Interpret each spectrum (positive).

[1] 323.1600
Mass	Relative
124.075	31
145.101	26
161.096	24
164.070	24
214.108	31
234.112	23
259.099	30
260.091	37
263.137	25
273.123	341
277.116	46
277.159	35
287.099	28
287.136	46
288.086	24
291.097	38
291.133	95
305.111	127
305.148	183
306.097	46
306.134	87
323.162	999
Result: Mass differences fit NH3 to 306.134, H2O to 305.148, CH4O to 291.133. Fragments with one fitting formula: 145.101 C11H13+, 124.075 C7H10NO+. Eluted at 3.2 min.

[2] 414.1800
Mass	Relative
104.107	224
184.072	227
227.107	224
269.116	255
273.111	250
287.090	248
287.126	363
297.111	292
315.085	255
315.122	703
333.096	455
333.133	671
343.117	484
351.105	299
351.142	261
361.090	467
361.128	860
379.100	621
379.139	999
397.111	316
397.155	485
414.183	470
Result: Reads as metal adduct ion. Eluted at 3.3 min.

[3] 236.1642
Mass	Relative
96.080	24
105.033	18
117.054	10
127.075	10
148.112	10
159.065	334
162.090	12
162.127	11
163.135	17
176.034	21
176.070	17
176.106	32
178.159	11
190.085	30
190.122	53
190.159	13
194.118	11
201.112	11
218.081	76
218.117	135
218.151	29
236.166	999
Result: Mass differences fit C2H6O to 190.122. Fragments with one fitting formula: 96.080 C6H10N+. Eluted at 3.3 min.

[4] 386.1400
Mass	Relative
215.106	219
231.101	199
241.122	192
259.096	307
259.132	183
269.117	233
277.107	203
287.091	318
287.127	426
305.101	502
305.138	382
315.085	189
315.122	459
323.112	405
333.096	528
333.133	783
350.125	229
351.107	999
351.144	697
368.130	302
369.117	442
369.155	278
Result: Mass differences fit H2O to 368.130. Eluted at 3.3 min.

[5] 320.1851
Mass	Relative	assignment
95.049	21	C6H7O+
97.064	16	C6H9O+
109.065	19	C7H9O+
111.080	16	C7H11O+
142.086	22	C7H12NO2+
193.086	21	C11H13O3+
201.112	27	C10H17O4+
220.133	18	C13H18NO2+
221.080	31	C12H13O4+ (C6H13N lost)
239.091	48
239.127	21	C13H19O4+ (C5H7N lost)
249.112	33	C14H17O4+ (C4H9N lost)
257.101	23
267.085	45
267.122	36
285.096	59
285.131	28
302.105	25
302.140	41
302.175	49	C18H24NO3+ (H2O lost)
303.135	17
320.185	999	precursor
Result: Tentative composition C18H26NO4+. Eluted at 3.3 min.

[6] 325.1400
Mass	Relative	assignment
101.042	134
122.060	74	C7H8NO+
124.075	91	C7H10NO+
140.070	999	C7H10NO2+
145.101	67	C11H13+
173.096	65	C12H13O+
183.076	854	C8H11N2O3+
201.090	79	C13H13O2+
210.160	55
215.105	65	C14H15O2+
218.117	65	C13H16NO2+
243.100	70
261.114	88
262.106	102	C14H16NO4+ (CH5NO2 lost)
264.122	59	C14H18NO4+ (CH3NO2 lost)
279.131	98
280.118	63	C14H18NO5+ (CH3NO lost)
289.114	123
290.102	93	C15H16NO5+ (H2O + NH3 lost)
307.126	348
307.166	110
308.113	152	C15H18NO6+ (NH3 lost)
Result: Tentative composition C15H21N2O6+. A better scan would help confirm this. Eluted at 3.3 min.

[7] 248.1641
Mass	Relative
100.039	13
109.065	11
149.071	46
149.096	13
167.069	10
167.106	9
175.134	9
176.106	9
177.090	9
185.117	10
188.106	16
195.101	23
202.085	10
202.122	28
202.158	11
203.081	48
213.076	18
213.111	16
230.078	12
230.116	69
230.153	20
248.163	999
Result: C15H22NO2+; most likely C15H21NO2 as [M+H]+. No structure assigned. Eluted at 3.3 min.

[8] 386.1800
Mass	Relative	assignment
215.107	186
231.101	224
241.122	201	C16H17O2+
259.096	278	C15H15O4+
259.133	192	C16H19O3+
269.117	228	C17H17O3+
277.106	216	C15H17O5+
287.091	364	C16H15O5+ (C2H13NO3 lost)
287.127	512	C17H19O4+ (CH9NO4 lost)
305.101	605	C16H17O6+ (C2H11NO2 lost)
305.138	407	C17H21O5+ (CH7NO3 lost)
315.085	211
315.121	409	C18H19O5+ (H9NO3 lost)
323.112	469	C16H19O7+ (C2H9NO lost)
333.096	607
333.133	756	C18H21O6+ (2 H2O + NH3 lost)
350.125	255
351.107	999
351.144	846	C18H23O7+ (H2O + NH3 lost)
368.130	322
369.117	553
369.155	262	C18H25O8+ (NH3 lost)
Result: C18H28NO8+; most likely C18H24O8 as [M+NH4]+. No structure assigned. Eluted at 3.3 min.
